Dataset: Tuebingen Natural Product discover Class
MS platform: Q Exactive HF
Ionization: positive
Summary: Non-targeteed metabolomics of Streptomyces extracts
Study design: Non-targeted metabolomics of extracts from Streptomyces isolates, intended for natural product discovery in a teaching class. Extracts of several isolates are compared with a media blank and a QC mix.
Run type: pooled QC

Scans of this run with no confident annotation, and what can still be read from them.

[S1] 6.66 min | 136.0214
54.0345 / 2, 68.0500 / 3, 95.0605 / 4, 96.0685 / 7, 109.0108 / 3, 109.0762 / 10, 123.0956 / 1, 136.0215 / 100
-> Best ion formula, uncertain: C7H6NS+.

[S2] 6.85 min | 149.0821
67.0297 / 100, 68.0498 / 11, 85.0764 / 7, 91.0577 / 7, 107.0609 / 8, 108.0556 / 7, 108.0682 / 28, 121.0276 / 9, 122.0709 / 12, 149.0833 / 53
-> Likely formula C7H8N4 ([M+H]+, ion C7H9N4+).
Fragment ions: m/z 149.0833 C7H9N4+ (precursor); m/z 122.0709 C6H8N3+ (HCN lost); m/z 108.0682 C6H8N2+•; m/z 108.0556 C5H6N3+ (C2H3N lost); m/z 107.0609 C6H7N2+ (CH2N2 lost); m/z 68.0498 C4H6N+ (C3H3N3 lost); m/z 67.0297 C3H3N2+ (C4H6N2 lost)
Structure candidates for C7H8N4 [M+H]+, most likely first: (2,6-dimethylpyrimidin-4-yl)cyanamide, Cc1cc(NC#N)nc(C)n1, p=0.07; 5,7-dimethyl-[1,2,4]triazolo[1,5-a]pyrimidine, Cc1cc(C)n2ncnc2n1, p=0.07; 5,7-dimethyl-[1,2,4]triazolo[4,3-c]pyrimidine, Cc1cc2nncn2c(C)n1, p=0.05; 5,7-Dimethyl-[1,2,4]triazolo[4,3-a]pyrimidine, Cc1cc(C)n2cnnc2n1, p=0.03; none of these, p=0.78

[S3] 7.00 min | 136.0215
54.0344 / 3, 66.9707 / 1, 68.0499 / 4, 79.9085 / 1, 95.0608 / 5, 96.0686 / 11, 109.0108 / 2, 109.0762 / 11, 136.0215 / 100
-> Best ion formula, uncertain: C7H6NS+.

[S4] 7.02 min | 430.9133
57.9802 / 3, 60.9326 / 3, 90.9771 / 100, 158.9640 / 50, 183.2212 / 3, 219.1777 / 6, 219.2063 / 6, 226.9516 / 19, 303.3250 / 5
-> Probably not a sample metabolite as such: salt cluster ion, C6H6O12Na7+.

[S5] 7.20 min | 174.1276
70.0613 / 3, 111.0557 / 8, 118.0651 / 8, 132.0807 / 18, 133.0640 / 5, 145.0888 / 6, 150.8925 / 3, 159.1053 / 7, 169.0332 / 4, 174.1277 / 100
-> [M+H]+ of C12H15N; best candidate, uncertain: 2,2,4-Trimethyl-1,2-dihydroquinoline, CC1=CC(C)(C)Nc2ccccc21. A better scan would help confirm this.
Fragment ions: m/z 174.1277 C12H16N+ (precursor); m/z 159.1053 C11H13N+•; m/z 145.0888 C10H11N+•; m/z 132.0807 C9H10N+ (C3H6 lost); m/z 118.0651 C8H8N+ (C4H8 lost)
Structure candidates for C12H15N [M+H]+, most likely first: 2,2,4-Trimethyl-1,2-dihydroquinoline, CC1=CC(C)(C)Nc2ccccc21, p=0.57; none of these, p=0.43

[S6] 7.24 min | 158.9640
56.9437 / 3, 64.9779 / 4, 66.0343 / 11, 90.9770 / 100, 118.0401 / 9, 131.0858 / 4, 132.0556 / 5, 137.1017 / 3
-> No confident match or formula.

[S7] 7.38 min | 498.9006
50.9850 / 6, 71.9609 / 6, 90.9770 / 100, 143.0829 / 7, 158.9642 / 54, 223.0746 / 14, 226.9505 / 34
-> Probably not a sample metabolite as such: salt cluster ion, C7H3O10F6Na6+.

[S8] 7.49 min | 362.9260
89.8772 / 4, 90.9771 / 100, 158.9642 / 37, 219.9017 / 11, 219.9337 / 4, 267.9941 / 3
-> Reads as inorganic or metal-containing ion.

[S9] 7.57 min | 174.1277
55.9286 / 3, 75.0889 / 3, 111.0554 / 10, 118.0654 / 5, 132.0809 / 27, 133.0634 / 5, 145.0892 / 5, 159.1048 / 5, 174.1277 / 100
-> Likely 2,2,4-Trimethyl-1,2-dihydroquinoline, CC1=CC(C)(C)Nc2ccccc21 (C12H15N, [M+H]+). Likely class: Quinolines and derivatives.
Fragment ions: m/z 174.1277 C12H16N+ (precursor); m/z 159.1048 C11H13N+•; m/z 145.0892 C10H11N+•; m/z 132.0809 C9H10N+ (C3H6 lost); m/z 118.0654 C8H8N+ (C4H8 lost)
Structure candidates for C12H15N [M+H]+, most likely first: 2,2,4-Trimethyl-1,2-dihydroquinoline, CC1=CC(C)(C)Nc2ccccc21, p=0.70; none of these, p=0.30

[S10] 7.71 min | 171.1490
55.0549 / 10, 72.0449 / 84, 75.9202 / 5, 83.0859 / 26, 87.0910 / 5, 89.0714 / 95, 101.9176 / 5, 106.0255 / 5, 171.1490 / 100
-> Likely formula C9H18N2O ([M+H]+, ion C9H19N2O+).
Fragment ions: m/z 171.1490 C9H19N2O+ (precursor); m/z 89.0714 C3H9N2O+ (C6H10 lost); m/z 87.0910 C4H11N2+ (C5H8O lost); m/z 83.0859 C6H11+ (C3H8N2O lost); m/z 72.0449 C3H6NO+ (C6H13N lost); m/z 55.0549 C4H7+ (C5H12N2O lost)
Structure candidates for C9H18N2O [M+H]+, most likely first: 3-Cyclohexyl-1,1-dimethylurea, CN(C)C(=O)NC1CCCCC1, p=0.28; none of these, p=0.72

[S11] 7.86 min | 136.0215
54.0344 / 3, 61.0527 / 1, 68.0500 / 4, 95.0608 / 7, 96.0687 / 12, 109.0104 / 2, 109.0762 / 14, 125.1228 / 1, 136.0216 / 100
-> Best ion formula, uncertain: C7H6NS+.

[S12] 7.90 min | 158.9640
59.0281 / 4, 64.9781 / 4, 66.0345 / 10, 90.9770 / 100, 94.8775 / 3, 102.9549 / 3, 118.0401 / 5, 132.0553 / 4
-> Reads as inorganic or metal-containing ion. A better scan would help confirm this.

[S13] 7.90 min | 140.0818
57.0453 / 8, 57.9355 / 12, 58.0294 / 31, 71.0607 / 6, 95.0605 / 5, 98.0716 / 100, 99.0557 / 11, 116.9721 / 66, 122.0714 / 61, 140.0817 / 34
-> Likely formula C6H9N3O ([M+H]+, ion C6H10N3O+).
Fragment ions: m/z 140.0817 C6H10N3O+ (precursor); m/z 122.0714 C6H8N3+ (H2O lost); m/z 99.0557 C4H7N2O+ (C2H3N lost); m/z 98.0716 C4H8N3+ (C2H2O lost); m/z 95.0605 C5H7N2+ (CH3NO lost); m/z 71.0607 C3H7N2+ (C3H3NO lost); m/z 58.0294 C2H4NO+ (C4H6N2 lost); m/z 57.0453 C2H5N2+ (C4H5NO lost)

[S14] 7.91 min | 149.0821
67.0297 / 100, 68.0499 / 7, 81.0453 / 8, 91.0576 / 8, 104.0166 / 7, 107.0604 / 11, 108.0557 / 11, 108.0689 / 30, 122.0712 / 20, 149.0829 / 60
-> Likely formula C7H8N4 ([M+H]+, ion C7H9N4+).
Fragment ions: m/z 149.0829 C7H9N4+ (precursor); m/z 122.0712 C6H8N3+ (HCN lost); m/z 108.0689 C6H8N2+•; m/z 108.0557 C5H6N3+ (C2H3N lost); m/z 107.0604 C6H7N2+ (CH2N2 lost); m/z 81.0453 C4H5N2+ (C3H4N2 lost); m/z 68.0499 C4H6N+ (C3H3N3 lost); m/z 67.0297 C3H3N2+ (C4H6N2 lost)
Structure candidates for C7H8N4 [M+H]+, most likely first: (2,6-dimethylpyrimidin-4-yl)cyanamide, Cc1cc(NC#N)nc(C)n1, p=0.10; 5,7-dimethyl-[1,2,4]triazolo[1,5-a]pyrimidine, Cc1cc(C)n2ncnc2n1, p=0.10; 5,7-dimethyl-[1,2,4]triazolo[4,3-c]pyrimidine, Cc1cc2nncn2c(C)n1, p=0.05; 5,7-Dimethyl-[1,2,4]triazolo[4,3-a]pyrimidine, Cc1cc(C)n2cnnc2n1, p=0.03; none of these, p=0.72

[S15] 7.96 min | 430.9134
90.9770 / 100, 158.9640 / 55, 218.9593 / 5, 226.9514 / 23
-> Probably not a sample metabolite as such: salt cluster ion, C6H6O12Na7+.
